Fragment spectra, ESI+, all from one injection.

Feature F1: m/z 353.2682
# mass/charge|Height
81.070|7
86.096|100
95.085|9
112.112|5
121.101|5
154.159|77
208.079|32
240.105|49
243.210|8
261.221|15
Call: By mass alone: 154.159 C10H20N+, 121.101 C9H13+, 112.112 C7H14N+, 95.085 C7H11+, 86.096 C5H12N+, 81.070 C6H9+. RT = 4.8 min

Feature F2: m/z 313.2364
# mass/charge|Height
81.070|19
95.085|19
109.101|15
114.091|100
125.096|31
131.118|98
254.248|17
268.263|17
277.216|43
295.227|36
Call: Ion formula probably C18H33O4+. Estimated probability 0.82. RT = 4.6 min.
Assigned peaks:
295.227: C18H31O3+
277.216: C18H29O2+
125.096: C8H13O+
109.101: C8H13+
95.085: C7H11+
81.070: C6H9+

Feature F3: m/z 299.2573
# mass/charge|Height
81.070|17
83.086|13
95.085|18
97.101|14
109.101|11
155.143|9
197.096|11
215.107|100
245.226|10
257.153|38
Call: C18H35O3+; most likely C18H34O3 as [M+H]+. No structure assigned. Some main peaks are unassigned, so the spectrum may be mixed. RT = 4.8 min

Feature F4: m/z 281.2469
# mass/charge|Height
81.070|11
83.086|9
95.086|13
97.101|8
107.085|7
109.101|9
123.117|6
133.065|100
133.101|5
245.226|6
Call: The ion is C18H33O2+. RT = 4.8 min

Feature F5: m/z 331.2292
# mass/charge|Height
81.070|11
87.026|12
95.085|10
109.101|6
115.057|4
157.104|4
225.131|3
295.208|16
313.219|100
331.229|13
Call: C18H35O3S+; most likely C18H34O3S as [M+H]+. No structure assigned. Estimated probability 0.81. RT = 4.6 min.
Assigned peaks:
331.229: C18H35O3S+ precursor
313.219: C18H33O2S+
295.208: C18H31OS+
115.057: C6H11S+
109.101: C8H13+
95.085: C7H11+
87.026: C4H7S+
81.070: C6H9+
Structure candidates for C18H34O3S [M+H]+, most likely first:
O=C(O)CCCCCCCC1CCC(CCCCCCO)S1 (in silico) 7%
8-[3-[(2R)-2-hydroxyoctyl]thiiran-2-yl]octanoic acid, CCCCCCC(O)CC1SC1CCCCCCCC(=O)O 4%
other 89%

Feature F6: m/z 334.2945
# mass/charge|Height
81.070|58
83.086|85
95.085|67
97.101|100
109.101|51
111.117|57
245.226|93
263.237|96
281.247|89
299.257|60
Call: Likely 9,10-Dihydroxystearic acid, CCCCCCCCC(O)C(O)CCCCCCCC(=O)O or a close isomer (C18H36O4, [M+NH4]+). Estimated probability 0.87. RT = 4.7 min.
Assigned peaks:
299.257: C18H35O3+
281.247: C18H33O2+
263.237: C18H31O+
245.226: C18H29+
111.117: C8H15+
109.101: C8H13+
97.101: C7H13+
95.085: C7H11+
83.086: C6H11+
81.070: C6H9+
Structure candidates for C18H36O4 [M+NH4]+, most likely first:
9,10-Dihydroxystearic acid, CCCCCCCCC(O)C(O)CCCCCCCC(=O)O 47%
9,18-dihydroxyoctadecanoic acid, O=C(O)CCCCCCCC(O)CCCCCCCCCO 5%
10,11-dihydroxy stearic acid, CCCCCCCC(O)C(O)CCCCCCCCC(=O)O 4%
10,18-dihydroxyoctadecanoic acid, O=C(O)CCCCCCCCC(O)CCCCCCCCO 4%
8,10-dihydroxyoctadecanoic acid, CCCCCCCCC(O)CC(O)CCCCCCC(=O)O 3%
other 37%

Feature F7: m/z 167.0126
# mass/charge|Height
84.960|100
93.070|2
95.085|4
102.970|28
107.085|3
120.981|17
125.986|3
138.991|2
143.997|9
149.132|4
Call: Likely inorganic or metal-containing ion. Estimated probability 0.80. RT = 4.6 min

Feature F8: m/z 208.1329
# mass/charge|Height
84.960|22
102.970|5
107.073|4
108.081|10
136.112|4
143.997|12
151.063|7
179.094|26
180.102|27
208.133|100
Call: The ion is C12H18NO2+. This scan alone may not settle the call. Estimated probability 0.97. RT = 4.6 min.
Assigned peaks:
208.133: C12H18NO2+ precursor
180.102: C10H14NO2+
179.094: C10H13NO2+•
151.063: C8H9NO2+•
136.112: C9H14N+
108.081: C7H10N+
107.073: C7H9N+•

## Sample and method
Species: Homo sapiens
Acquired on: Q Exactive
Preparation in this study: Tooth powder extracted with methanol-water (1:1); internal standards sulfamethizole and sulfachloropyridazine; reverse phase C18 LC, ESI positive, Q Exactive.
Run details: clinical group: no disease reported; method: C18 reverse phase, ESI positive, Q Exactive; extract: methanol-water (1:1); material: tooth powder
Study: phase2 1000 teeth
MassIVE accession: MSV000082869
